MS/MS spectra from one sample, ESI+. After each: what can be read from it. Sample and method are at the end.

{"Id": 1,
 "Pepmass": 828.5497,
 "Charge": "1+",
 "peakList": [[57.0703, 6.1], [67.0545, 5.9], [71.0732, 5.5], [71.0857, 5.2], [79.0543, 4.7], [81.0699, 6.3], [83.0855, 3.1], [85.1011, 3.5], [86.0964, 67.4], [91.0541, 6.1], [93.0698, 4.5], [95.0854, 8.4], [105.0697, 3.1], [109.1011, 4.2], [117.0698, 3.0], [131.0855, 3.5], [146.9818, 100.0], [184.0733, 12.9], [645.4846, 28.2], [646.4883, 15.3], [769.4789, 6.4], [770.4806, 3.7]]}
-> Ion C46H80NNaO8P+, likely [M+Na]+ of C46H80NO8P; structure open. Class: Glycerophospholipids. Elutes at 6.0 min.
Assigned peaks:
57.0703 C4H9+
67.0545 C5H7+
71.0857 C5H11+
79.0543 C6H7+
81.0699 C6H9+
86.0964 C5H12N+
91.0541 C7H7+
93.0698 C7H9+
95.0854 C7H11+
109.1011 C8H13+
146.9818 C2H5NaO4P+
769.4789 C43H71NaO8P+ loss of C3H9N

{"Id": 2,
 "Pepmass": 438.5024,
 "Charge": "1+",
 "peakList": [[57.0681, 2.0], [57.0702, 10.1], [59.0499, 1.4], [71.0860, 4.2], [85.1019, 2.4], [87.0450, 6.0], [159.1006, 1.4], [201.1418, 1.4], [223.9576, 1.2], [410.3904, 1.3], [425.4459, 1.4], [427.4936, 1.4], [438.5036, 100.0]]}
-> Ion formula probably C30H64N+. A better scan would help confirm this. Elutes at 6.1 min.

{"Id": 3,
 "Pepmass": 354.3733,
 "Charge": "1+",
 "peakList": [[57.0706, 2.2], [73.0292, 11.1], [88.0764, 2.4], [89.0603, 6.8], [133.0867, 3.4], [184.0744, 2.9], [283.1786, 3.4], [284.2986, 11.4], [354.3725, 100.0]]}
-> Ion formula probably C23H48NO+. A better scan would help confirm this. Elutes at 6.1 min.

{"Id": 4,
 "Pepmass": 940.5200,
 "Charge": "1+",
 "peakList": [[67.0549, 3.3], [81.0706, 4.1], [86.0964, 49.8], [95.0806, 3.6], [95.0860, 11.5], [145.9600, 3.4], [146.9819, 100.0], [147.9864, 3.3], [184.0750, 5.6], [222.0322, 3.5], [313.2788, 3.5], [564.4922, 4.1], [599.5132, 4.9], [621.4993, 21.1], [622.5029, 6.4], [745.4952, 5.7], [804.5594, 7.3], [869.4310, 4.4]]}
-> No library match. No confident formula. Fragments with one fitting formula: 95.0860 C7H11+, 86.0964 C5H12N+. Elutes at 6.1 min.

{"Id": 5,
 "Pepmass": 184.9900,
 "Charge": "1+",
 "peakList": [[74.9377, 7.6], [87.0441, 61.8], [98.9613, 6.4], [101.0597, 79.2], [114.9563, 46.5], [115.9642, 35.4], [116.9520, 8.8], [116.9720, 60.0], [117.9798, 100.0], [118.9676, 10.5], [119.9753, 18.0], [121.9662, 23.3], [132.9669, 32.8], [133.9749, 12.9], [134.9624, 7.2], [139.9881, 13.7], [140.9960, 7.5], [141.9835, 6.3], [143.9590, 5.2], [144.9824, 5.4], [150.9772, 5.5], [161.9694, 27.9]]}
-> Likely inorganic or metal-containing ion. Elutes at 6.1 min.

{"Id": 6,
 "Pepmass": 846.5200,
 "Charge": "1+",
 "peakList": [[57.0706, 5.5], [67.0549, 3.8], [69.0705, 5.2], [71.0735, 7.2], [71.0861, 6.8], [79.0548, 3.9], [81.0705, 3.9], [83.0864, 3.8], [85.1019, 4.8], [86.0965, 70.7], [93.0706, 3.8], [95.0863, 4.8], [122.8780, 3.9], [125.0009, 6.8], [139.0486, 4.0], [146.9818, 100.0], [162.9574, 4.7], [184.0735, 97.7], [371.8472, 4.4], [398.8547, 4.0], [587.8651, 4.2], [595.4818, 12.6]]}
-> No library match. No confident formula. Fragments with one fitting formula: 86.0965 C5H12N+, 71.0861 C5H11+, 69.0705 C5H9+, 57.0706 C4H9+. Elutes at 6.1 min.

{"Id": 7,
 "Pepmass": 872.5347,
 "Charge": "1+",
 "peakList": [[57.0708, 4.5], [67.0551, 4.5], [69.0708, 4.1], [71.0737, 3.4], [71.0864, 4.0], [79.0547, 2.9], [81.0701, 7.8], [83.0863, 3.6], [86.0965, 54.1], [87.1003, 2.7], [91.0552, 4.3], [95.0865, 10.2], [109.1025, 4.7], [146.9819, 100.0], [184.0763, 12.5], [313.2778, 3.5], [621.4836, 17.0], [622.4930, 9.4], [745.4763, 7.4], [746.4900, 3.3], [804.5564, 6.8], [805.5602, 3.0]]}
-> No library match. No confident formula. Fragments with one fitting formula: 86.0965 C5H12N+, 81.0701 C6H9+. Elutes at 6.2 min.

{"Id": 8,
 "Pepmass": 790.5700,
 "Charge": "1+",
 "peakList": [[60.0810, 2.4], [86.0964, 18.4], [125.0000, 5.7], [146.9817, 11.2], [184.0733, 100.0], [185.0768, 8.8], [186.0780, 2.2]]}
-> Ion formula probably C44H82NNaO7P+. Class: Glycerophospholipids. Elutes at 6.3 min.
Assigned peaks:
86.0964 C5H12N+
146.9817 C2H5NaO4P+

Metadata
Sample origin: Homo sapiens
Instrument: Q Exactive
Preparation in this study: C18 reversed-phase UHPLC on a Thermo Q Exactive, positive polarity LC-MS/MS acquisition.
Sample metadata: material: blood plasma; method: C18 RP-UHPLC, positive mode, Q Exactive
Data set: ONR HumanStudy
MassIVE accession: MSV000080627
